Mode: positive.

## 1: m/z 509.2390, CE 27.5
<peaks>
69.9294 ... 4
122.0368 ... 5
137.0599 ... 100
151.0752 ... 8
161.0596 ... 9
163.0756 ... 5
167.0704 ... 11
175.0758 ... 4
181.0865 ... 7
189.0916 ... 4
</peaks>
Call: Best ion formula, uncertain: C27H33N4O6+. Estimated probability 0.51.
Peak assignments: m/z 189.0916 C12H13O2+; m/z 181.0865 C10H13O3+; m/z 175.0758 C11H11O2+; m/z 167.0704 C9H11O3+; m/z 163.0756 C10H11O2+; m/z 161.0596 C10H9O2+; m/z 151.0752 C9H11O2+; m/z 137.0599 C8H9O2+

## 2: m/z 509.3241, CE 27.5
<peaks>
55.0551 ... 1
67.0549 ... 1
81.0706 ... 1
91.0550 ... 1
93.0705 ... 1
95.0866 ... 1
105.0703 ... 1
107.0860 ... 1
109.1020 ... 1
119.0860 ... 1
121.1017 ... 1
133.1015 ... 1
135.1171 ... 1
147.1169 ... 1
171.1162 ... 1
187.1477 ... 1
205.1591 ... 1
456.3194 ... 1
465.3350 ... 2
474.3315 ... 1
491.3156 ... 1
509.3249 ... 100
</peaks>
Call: Best ion formula, uncertain: C30H46NaO5+. Estimated probability 0.83.
Peak assignments: m/z 509.3249 precursor; m/z 491.3156 C30H44NaO4+; m/z 465.3350 C29H46NaO3+; m/z 205.1591 C14H21O+; m/z 187.1477 C14H19+; m/z 171.1162 C13H15+; m/z 147.1169 C11H15+; m/z 135.1171 C10H15+; m/z 133.1015 C10H13+; m/z 121.1017 C9H13+; m/z 119.0860 C9H11+; m/z 109.1020 C8H13+; m/z 107.0860 C8H11+; m/z 105.0703 C8H9+; m/z 95.0866 C7H11+; m/z 93.0705 C7H9+; m/z 91.0550 C7H7+; m/z 81.0706 C6H9+; m/z 67.0549 C5H7+; m/z 55.0551 C4H7+

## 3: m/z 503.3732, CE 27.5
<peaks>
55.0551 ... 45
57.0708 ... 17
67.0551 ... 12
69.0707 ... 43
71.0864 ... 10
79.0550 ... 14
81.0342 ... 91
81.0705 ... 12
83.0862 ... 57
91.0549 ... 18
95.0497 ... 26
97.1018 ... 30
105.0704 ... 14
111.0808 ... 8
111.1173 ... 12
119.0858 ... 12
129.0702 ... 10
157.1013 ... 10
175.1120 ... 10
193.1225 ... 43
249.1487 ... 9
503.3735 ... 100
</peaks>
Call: Best ion formula, uncertain: C31H51O5+. Estimated probability 0.90.
Peak assignments: m/z 503.3735 precursor; m/z 249.1487 C15H21O3+; m/z 193.1225 C12H17O2+; m/z 175.1120 C12H15O+; m/z 157.1013 C12H13+; m/z 129.0702 C10H9+; m/z 119.0858 C9H11+; m/z 111.1173 C8H15+; m/z 111.0808 C7H11O+; m/z 105.0704 C8H9+; m/z 97.1018 C7H13+; m/z 95.0497 C6H7O+; m/z 91.0549 C7H7+; m/z 83.0862 C6H11+; m/z 81.0705 C6H9+; m/z 81.0342 C5H5O+; m/z 79.0550 C6H7+; m/z 71.0864 C5H11+; m/z 69.0707 C5H9+; m/z 67.0551 C5H7+; m/z 57.0708 C4H9+; m/z 55.0551 C4H7+

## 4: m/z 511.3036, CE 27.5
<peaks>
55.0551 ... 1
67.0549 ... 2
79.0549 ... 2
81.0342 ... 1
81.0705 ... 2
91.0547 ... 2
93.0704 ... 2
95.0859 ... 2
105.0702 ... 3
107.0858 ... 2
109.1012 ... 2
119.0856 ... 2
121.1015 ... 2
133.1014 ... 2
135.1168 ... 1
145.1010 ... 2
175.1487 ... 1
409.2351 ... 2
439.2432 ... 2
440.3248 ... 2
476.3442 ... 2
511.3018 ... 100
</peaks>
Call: Best ion formula, uncertain: C29H44NaO6+. Estimated probability 0.74.
Peak assignments: m/z 511.3018 precursor; m/z 409.2351 C24H34NaO4+; m/z 175.1487 C13H19+; m/z 145.1010 C11H13+; m/z 135.1168 C10H15+; m/z 133.1014 C10H13+; m/z 121.1015 C9H13+; m/z 119.0856 C9H11+; m/z 109.1012 C8H13+; m/z 107.0858 C8H11+; m/z 105.0702 C8H9+; m/z 95.0859 C7H11+; m/z 93.0704 C7H9+; m/z 91.0547 C7H7+; m/z 81.0705 C6H9+; m/z 81.0342 C5H5O+; m/z 79.0549 C6H7+; m/z 67.0549 C5H7+; m/z 55.0551 C4H7+

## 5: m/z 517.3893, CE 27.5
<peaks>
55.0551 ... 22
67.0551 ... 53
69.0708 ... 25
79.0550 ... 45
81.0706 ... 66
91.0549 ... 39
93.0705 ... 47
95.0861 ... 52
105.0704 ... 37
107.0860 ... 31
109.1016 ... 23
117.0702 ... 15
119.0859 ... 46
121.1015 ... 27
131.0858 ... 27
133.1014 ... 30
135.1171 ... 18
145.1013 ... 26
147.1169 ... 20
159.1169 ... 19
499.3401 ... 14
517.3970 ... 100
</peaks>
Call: Low-mass fragments fit 159.1169 C12H15+, 147.1169 C11H15+, 145.1013 C11H13+, 135.1171 C10H15+, 133.1014 C10H13+, 131.0858 C10H11+, 121.1015 C9H13+, 119.0859 C9H11+, 117.0702 C9H9+, 109.1016 C8H13+, 107.0860 C8H11+, 105.0704 C8H9+, 95.0861 C7H11+, 93.0705 C7H9+, 91.0549 C7H7+. Often a marker: 91.0549 (benzyl or tropylium); isomers are possible. No confident formula. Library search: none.

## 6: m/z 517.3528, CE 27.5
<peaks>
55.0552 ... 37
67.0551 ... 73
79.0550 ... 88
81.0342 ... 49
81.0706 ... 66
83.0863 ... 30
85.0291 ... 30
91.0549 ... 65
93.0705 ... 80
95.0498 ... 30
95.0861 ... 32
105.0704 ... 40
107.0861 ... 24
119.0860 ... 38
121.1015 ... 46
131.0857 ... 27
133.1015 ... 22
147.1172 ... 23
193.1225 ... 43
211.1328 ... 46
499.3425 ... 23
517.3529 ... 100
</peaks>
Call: Best ion formula, uncertain: C31H49O6+.
Peak assignments: m/z 517.3529 precursor; m/z 499.3425 C31H47O5+; m/z 211.1328 C12H19O3+; m/z 193.1225 C12H17O2+; m/z 147.1172 C11H15+; m/z 133.1015 C10H13+; m/z 131.0857 C10H11+; m/z 121.1015 C9H13+; m/z 119.0860 C9H11+; m/z 107.0861 C8H11+; m/z 105.0704 C8H9+; m/z 95.0861 C7H11+; m/z 95.0498 C6H7O+; m/z 93.0705 C7H9+; m/z 91.0549 C7H7+; m/z 85.0291 C4H5O2+; m/z 83.0863 C6H11+; m/z 81.0706 C6H9+; m/z 81.0342 C5H5O+; m/z 79.0550 C6H7+; m/z 67.0551 C5H7+; m/z 55.0552 C4H7+

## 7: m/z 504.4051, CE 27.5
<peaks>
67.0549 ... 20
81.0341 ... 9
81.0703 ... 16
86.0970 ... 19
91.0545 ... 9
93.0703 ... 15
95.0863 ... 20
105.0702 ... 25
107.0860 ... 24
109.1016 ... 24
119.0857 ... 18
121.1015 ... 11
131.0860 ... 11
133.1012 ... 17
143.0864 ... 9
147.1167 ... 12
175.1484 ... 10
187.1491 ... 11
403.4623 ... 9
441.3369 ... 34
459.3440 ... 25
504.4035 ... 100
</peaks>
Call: Best ion formula, uncertain: C31H54NO4+. Estimated probability 0.61.
Peak assignments: m/z 504.4035 precursor; m/z 441.3369 C29H45O3+; m/z 187.1491 C14H19+; m/z 175.1484 C13H19+; m/z 147.1167 C11H15+; m/z 143.0864 C11H11+; m/z 133.1012 C10H13+; m/z 131.0860 C10H11+; m/z 121.1015 C9H13+; m/z 119.0857 C9H11+; m/z 109.1016 C8H13+; m/z 107.0860 C8H11+; m/z 105.0702 C8H9+; m/z 95.0863 C7H11+; m/z 93.0703 C7H9+; m/z 91.0545 C7H7+; m/z 86.0970 C5H12N+; m/z 81.0703 C6H9+; m/z 81.0341 C5H5O+; m/z 67.0549 C5H7+

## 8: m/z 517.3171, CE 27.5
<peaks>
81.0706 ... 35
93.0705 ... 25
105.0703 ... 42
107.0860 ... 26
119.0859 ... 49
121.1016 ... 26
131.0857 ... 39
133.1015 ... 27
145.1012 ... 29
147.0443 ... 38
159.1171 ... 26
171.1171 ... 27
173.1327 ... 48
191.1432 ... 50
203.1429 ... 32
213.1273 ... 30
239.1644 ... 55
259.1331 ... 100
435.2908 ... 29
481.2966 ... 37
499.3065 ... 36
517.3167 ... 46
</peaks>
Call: C30H45O7+; most likely C30H44O7 as [M+H]+. No structure assigned. Estimated probability 0.83.
Peak assignments: m/z 517.3167 precursor; m/z 499.3065 C30H43O6+; m/z 481.2966 C30H41O5+; m/z 435.2908 C29H39O3+; m/z 259.1331 C16H19O3+; m/z 239.1644 C14H23O3+; m/z 213.1273 C15H17O+; m/z 203.1429 C14H19O+; m/z 191.1432 C13H19O+; m/z 173.1327 C13H17+; m/z 171.1171 C13H15+; m/z 159.1171 C12H15+; m/z 147.0443 C9H7O2+; m/z 145.1012 C11H13+; m/z 133.1015 C10H13+; m/z 131.0857 C10H11+; m/z 121.1016 C9H13+; m/z 119.0859 C9H11+; m/z 107.0860 C8H11+; m/z 105.0703 C8H9+; m/z 93.0705 C7H9+; m/z 81.0706 C6H9+

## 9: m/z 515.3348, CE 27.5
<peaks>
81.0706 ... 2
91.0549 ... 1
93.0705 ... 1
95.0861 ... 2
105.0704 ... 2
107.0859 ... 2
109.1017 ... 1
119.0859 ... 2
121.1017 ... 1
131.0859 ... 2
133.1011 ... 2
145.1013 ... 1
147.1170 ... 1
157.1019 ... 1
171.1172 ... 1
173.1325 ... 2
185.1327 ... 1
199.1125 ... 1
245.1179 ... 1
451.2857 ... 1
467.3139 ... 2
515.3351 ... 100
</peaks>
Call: Best ion formula, uncertain: C29H48NaO6+. Estimated probability 0.57.
Peak assignments: m/z 515.3351 precursor; m/z 467.3139 C28H44NaO4+; m/z 245.1179 C15H17O3+; m/z 199.1125 C14H15O+; m/z 185.1327 C14H17+; m/z 173.1325 C13H17+; m/z 171.1172 C13H15+; m/z 157.1019 C12H13+; m/z 147.1170 C11H15+; m/z 145.1013 C11H13+; m/z 133.1011 C10H13+; m/z 131.0859 C10H11+; m/z 121.1017 C9H13+; m/z 119.0859 C9H11+; m/z 109.1017 C8H13+; m/z 107.0859 C8H11+; m/z 105.0704 C8H9+; m/z 95.0861 C7H11+; m/z 93.0705 C7H9+; m/z 91.0549 C7H7+; m/z 81.0706 C6H9+

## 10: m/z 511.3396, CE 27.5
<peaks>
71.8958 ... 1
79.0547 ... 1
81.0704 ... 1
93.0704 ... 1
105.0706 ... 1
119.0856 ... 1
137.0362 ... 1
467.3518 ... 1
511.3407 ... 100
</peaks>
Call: Likely euscaphic acid, CC1CCC2(C(=O)O)CCC3(C)C(=CCC4C5(C)CC(O)C(O)C(C)(C)C5CCC43C)C2C1(C)O (C30H48O5, [M+Na]+). Class: Prenol lipids. Estimated probability 0.75.
Structure candidates for C30H48O5 [M+Na]+, most likely first: 75% euscaphic acid, CC1CCC2(C(=O)O)CCC3(C)C(=CCC4C5(C)CC(O)C(O)C(C)(C)C5CCC43C)C2C1(C)O; 25% not listed
Peak assignments: m/z 511.3407 precursor; m/z 467.3518 C29H48NaO3+; m/z 119.0856 C9H11+; m/z 105.0706 C8H9+; m/z 93.0704 C7H9+; m/z 81.0704 C6H9+; m/z 79.0547 C6H7+

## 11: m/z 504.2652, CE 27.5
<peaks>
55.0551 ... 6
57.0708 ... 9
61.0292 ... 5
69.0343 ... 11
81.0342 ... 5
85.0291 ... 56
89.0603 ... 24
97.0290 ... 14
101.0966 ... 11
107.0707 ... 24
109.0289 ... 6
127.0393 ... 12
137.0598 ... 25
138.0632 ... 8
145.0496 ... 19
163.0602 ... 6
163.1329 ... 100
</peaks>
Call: Ranked ion formulas (unconfirmed): C20H42NO13+ 0.69. Top candidate: [M+NH4]+ of C20H38O13. Assuming C20H42NO13+: assigned ions: 163.1329 C8H19O3+, 163.0602 C6H11O5+, 145.0496 C6H9O4+, 137.0598 C8H9O2+, 127.0393 C6H7O3+, 109.0289 C6H5O2+, 107.0707 C4H11O3+, 101.0966 C6H13O+, 97.0290 C5H5O2+, 89.0603 C4H9O2+, 85.0291 C4H5O2+, 81.0342 C5H5O+, 69.0343 C4H5O+, 61.0292 C2H5O2+, 57.0708 C4H9+, 55.0551 C4H7+. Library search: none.

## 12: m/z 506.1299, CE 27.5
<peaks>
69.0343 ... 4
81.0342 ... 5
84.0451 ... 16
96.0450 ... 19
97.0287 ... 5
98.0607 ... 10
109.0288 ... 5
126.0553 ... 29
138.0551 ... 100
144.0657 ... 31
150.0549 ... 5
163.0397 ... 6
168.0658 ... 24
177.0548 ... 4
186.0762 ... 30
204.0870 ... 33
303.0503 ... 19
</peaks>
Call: Tentatively CC(=O)NC1C(Oc2c(-c3ccc(O)c(O)c3)oc3cc(O)cc(O)c3c2=O)OC(CO)C(O)C1O (C23H23NO12, [M+H]+). Class: Flavonoids. Estimated probability 0.52.
Structure candidates for C23H23NO12 [M+H]+, most likely first: 52% CC(=O)NC1C(Oc2c(-c3ccc(O)c(O)c3)oc3cc(O)cc(O)c3c2=O)OC(CO)C(O)C1O; 48% not listed
Peak assignments: m/z 303.0503 C15H11O7+; m/z 204.0870 C8H14NO5+; m/z 186.0762 C8H12NO4+; m/z 177.0548 C10H9O3+; m/z 168.0658 C8H10NO3+; m/z 163.0397 C9H7O3+; m/z 150.0549 C8H8NO2+; m/z 144.0657 C6H10NO3+; m/z 138.0551 C7H8NO2+; m/z 126.0553 C6H8NO2+; m/z 109.0288 C6H5O2+; m/z 98.0607 C5H8NO+; m/z 97.0287 C5H5O2+; m/z 96.0450 C5H6NO+; m/z 84.0451 C4H6NO+; m/z 81.0342 C5H5O+; m/z 69.0343 C4H5O+

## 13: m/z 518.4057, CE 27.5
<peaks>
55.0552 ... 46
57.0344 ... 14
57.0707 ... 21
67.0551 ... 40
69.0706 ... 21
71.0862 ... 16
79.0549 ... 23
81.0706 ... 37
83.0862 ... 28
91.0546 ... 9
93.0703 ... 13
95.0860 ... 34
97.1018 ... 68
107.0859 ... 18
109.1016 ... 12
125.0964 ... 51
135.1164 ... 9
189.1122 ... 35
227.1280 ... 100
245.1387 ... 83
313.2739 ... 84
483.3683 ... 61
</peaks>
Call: Best ion formula, uncertain: C28H56NO7+.
Peak assignments: m/z 483.3683 C28H51O6+; m/z 313.2739 C19H37O3+; m/z 245.1387 C12H21O5+; m/z 227.1280 C12H19O4+; m/z 189.1122 C9H17O4+; m/z 135.1164 C10H15+; m/z 125.0964 C8H13O+; m/z 109.1016 C8H13+; m/z 107.0859 C8H11+; m/z 97.1018 C7H13+; m/z 95.0860 C7H11+; m/z 93.0703 C7H9+; m/z 91.0546 C7H7+; m/z 83.0862 C6H11+; m/z 81.0706 C6H9+; m/z 79.0549 C6H7+; m/z 71.0862 C5H11+; m/z 69.0706 C5H9+; m/z 67.0551 C5H7+; m/z 57.0707 C4H9+; m/z 57.0344 C3H5O+; m/z 55.0552 C4H7+

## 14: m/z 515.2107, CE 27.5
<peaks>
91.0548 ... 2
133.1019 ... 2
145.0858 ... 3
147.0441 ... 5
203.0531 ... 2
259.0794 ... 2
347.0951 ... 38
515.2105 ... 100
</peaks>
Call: Best ion formula, uncertain: C22H36NaO12+. Estimated probability 0.80.
Peak assignments: m/z 515.2105 precursor; m/z 347.0951 C12H20NaO10+; m/z 259.0794 C9H16NaO7+; m/z 203.0531 C6H12NaO6+; m/z 147.0441 C9H7O2+; m/z 145.0858 C7H13O3+; m/z 133.1019 C10H13+; m/z 91.0548 C7H7+

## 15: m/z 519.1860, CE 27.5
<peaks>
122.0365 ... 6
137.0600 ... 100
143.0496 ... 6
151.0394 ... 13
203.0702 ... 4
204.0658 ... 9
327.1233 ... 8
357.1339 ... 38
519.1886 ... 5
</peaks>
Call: Tentatively 8-Hydroxypinoresinol 4'-glucoside, COc1cc(C2OCC3C(c4ccc(OC5OC(CO)C(O)C(O)C5O)c(OC)c4)OCC23O)ccc1O or a related isomer (C26H32O12, [M+H-H2O]+). Estimated probability 0.68.
Structure candidates for C26H32O12 [M+H-H2O]+, most likely first: 7% 1-Hydroxypinoresinol 1-O-glucoside, COc1cc(C2OCC3(OC4OC(CO)C(O)C(O)C4O)C(c4ccc(O)c(OC)c4)OCC23)ccc1O; 6% 8-Hydroxypinoresinol 4'-glucoside, COc1cc(C2OCC3C(c4ccc(OC5OC(CO)C(O)C(O)C5O)c(OC)c4)OCC23O)ccc1O; 87% not listed
Peak assignments: m/z 519.1886 precursor; m/z 357.1339 C20H21O6+; m/z 327.1233 C19H19O5+; m/z 203.0702 C12H11O3+; m/z 151.0394 C8H7O3+; m/z 143.0496 C10H7O+; m/z 137.0600 C8H9O2+

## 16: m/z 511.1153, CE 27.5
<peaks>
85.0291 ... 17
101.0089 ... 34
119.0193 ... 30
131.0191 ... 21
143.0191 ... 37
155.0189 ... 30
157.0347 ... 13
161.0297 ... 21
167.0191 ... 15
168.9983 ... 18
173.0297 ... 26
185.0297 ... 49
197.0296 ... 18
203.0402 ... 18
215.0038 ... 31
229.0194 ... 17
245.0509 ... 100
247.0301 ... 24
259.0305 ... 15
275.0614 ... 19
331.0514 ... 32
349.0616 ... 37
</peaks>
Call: Losses from the precursor: C6H10O5 to 349.0616, C6H12O6 to 331.0514. Low-mass fragments fit 85.0291 C4H5O2+. No confident formula. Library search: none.

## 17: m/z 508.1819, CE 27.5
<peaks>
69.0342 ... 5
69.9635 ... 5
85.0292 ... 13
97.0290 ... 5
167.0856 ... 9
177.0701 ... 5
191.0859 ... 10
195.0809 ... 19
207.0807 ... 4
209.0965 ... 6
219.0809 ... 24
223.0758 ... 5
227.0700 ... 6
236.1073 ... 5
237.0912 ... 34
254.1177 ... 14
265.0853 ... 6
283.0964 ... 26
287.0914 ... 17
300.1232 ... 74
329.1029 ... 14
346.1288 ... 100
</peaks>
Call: C24H30NO11+; most likely C24H29NO11 as [M+H]+. No structure assigned. Estimated probability 0.73.
Peak assignments: m/z 346.1288 C18H20NO6+; m/z 329.1029 C18H17O6+; m/z 300.1232 C17H18NO4+; m/z 287.0914 C16H15O5+; m/z 283.0964 C17H15O4+; m/z 254.1177 C16H16NO2+; m/z 237.0912 C16H13O2+; m/z 236.1073 C16H14NO+; m/z 227.0700 C14H11O3+; m/z 223.0758 C15H11O2+; m/z 219.0809 C16H11O+; m/z 209.0965 C15H13O+; m/z 207.0807 C15H11O+; m/z 195.0809 C14H11O+; m/z 191.0859 C15H11+; m/z 177.0701 C14H9+; m/z 167.0856 C13H11+; m/z 97.0290 C5H5O2+; m/z 85.0292 C4H5O2+; m/z 69.0342 C4H5O+

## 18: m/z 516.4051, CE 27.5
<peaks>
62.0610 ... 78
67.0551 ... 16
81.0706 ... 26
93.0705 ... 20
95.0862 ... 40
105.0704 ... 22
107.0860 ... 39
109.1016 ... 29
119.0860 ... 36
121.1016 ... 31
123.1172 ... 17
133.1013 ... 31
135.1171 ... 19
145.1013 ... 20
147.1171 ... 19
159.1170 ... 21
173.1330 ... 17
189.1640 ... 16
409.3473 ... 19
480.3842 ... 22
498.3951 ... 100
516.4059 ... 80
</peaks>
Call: C32H54NO4+; most likely C32H53NO4 as [M+H]+. No structure assigned. Class: Prenol lipids. Estimated probability 0.80.
Peak assignments: m/z 516.4059 precursor; m/z 498.3951 C32H52NO3+; m/z 480.3842 C32H50NO2+; m/z 409.3473 C29H45O+; m/z 189.1640 C14H21+; m/z 173.1330 C13H17+; m/z 159.1170 C12H15+; m/z 147.1171 C11H15+; m/z 145.1013 C11H13+; m/z 135.1171 C10H15+; m/z 133.1013 C10H13+; m/z 123.1172 C9H15+; m/z 121.1016 C9H13+; m/z 119.0860 C9H11+; m/z 109.1016 C8H13+; m/z 107.0860 C8H11+; m/z 105.0704 C8H9+; m/z 95.0862 C7H11+; m/z 93.0705 C7H9+; m/z 81.0706 C6H9+; m/z 67.0551 C5H7+; m/z 62.0610 C2H8NO+

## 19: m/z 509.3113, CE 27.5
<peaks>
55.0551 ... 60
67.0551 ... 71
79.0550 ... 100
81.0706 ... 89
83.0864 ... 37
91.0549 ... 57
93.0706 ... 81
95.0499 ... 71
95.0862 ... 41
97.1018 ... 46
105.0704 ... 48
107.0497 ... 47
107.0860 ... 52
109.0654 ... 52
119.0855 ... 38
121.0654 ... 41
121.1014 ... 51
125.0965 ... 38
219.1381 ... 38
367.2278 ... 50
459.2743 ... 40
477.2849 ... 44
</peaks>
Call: Best ion formula, uncertain: C28H45O8+. Estimated probability 0.78.
Peak assignments: m/z 477.2849 C27H41O7+; m/z 459.2743 C27H39O6+; m/z 219.1381 C14H19O2+; m/z 125.0965 C8H13O+; m/z 121.1014 C9H13+; m/z 121.0654 C8H9O+; m/z 119.0855 C9H11+; m/z 109.0654 C7H9O+; m/z 107.0860 C8H11+; m/z 107.0497 C7H7O+; m/z 105.0704 C8H9+; m/z 97.1018 C7H13+; m/z 95.0862 C7H11+; m/z 95.0499 C6H7O+; m/z 93.0706 C7H9+; m/z 91.0549 C7H7+; m/z 83.0864 C6H11+; m/z 81.0706 C6H9+; m/z 79.0550 C6H7+; m/z 67.0551 C5H7+; m/z 55.0551 C4H7+

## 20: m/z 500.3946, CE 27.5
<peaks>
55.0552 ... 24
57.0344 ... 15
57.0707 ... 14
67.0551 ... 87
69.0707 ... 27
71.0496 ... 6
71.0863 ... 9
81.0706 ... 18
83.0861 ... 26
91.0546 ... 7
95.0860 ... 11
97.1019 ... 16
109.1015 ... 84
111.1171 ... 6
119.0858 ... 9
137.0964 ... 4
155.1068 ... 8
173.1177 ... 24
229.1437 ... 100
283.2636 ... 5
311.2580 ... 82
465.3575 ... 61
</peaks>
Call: C28H54NO6+; most likely C28H50O6 as [M+NH4]+. No structure assigned. Class: Glycerolipids. Estimated probability 0.97.
Peak assignments: m/z 465.3575 C28H49O5+; m/z 311.2580 C19H35O3+; m/z 283.2636 C18H35O2+; m/z 229.1437 C12H21O4+; m/z 173.1177 C9H17O3+; m/z 155.1068 C9H15O2+; m/z 137.0964 C9H13O+; m/z 119.0858 C9H11+; m/z 111.1171 C8H15+; m/z 109.1015 C8H13+; m/z 97.1019 C7H13+; m/z 95.0860 C7H11+; m/z 91.0546 C7H7+; m/z 83.0861 C6H11+; m/z 81.0706 C6H9+; m/z 71.0863 C5H11+; m/z 71.0496 C4H7O+; m/z 69.0707 C5H9+; m/z 67.0551 C5H7+; m/z 57.0707 C4H9+; m/z 57.0344 C3H5O+; m/z 55.0552 C4H7+

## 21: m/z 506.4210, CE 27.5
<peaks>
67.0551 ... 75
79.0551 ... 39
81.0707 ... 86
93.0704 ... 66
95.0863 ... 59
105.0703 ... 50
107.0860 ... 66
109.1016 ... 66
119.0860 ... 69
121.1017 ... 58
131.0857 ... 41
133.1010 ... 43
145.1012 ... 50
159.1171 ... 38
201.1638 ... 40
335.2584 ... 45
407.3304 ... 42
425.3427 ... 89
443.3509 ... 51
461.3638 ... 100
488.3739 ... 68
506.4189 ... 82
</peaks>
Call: Best ion formula, uncertain: C31H56NO4+. Estimated probability 0.59.
Peak assignments: m/z 506.4189 precursor; m/z 461.3638 C29H49O4+; m/z 425.3427 C29H45O2+; m/z 407.3304 C29H43O+; m/z 335.2584 C21H35O3+; m/z 201.1638 C15H21+; m/z 159.1171 C12H15+; m/z 145.1012 C11H13+; m/z 133.1010 C10H13+; m/z 131.0857 C10H11+; m/z 121.1017 C9H13+; m/z 119.0860 C9H11+; m/z 109.1016 C8H13+; m/z 107.0860 C8H11+; m/z 105.0703 C8H9+; m/z 95.0863 C7H11+; m/z 93.0704 C7H9+; m/z 81.0707 C6H9+; m/z 79.0551 C6H7+; m/z 67.0551 C5H7+

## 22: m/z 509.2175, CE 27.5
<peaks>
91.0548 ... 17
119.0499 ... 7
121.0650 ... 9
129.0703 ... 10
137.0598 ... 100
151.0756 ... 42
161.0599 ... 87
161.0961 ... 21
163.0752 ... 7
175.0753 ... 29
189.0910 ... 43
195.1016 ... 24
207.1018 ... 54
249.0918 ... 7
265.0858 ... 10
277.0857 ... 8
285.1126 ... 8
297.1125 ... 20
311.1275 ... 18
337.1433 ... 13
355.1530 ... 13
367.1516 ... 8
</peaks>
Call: C29H33O8+; most likely C29H32O8 as [M+H]+. No structure assigned. Estimated probability 0.83.
Peak assignments: m/z 337.1433 C21H21O4+; m/z 311.1275 C19H19O4+; m/z 297.1125 C18H17O4+; m/z 285.1126 C17H17O4+; m/z 277.0857 C18H13O3+; m/z 265.0858 C17H13O3+; m/z 249.0918 C17H13O2+; m/z 207.1018 C12H15O3+; m/z 195.1016 C11H15O3+; m/z 189.0910 C12H13O2+; m/z 175.0753 C11H11O2+; m/z 163.0752 C10H11O2+; m/z 161.0961 C11H13O+; m/z 161.0599 C10H9O2+; m/z 151.0756 C9H11O2+; m/z 137.0598 C8H9O2+; m/z 129.0703 C10H9+; m/z 121.0650 C8H9O+; m/z 119.0499 C8H7O+; m/z 91.0548 C7H7+

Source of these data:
Species named by the depositors: Rosa multiflora
Mass spectrometer: Q Exactive
Title: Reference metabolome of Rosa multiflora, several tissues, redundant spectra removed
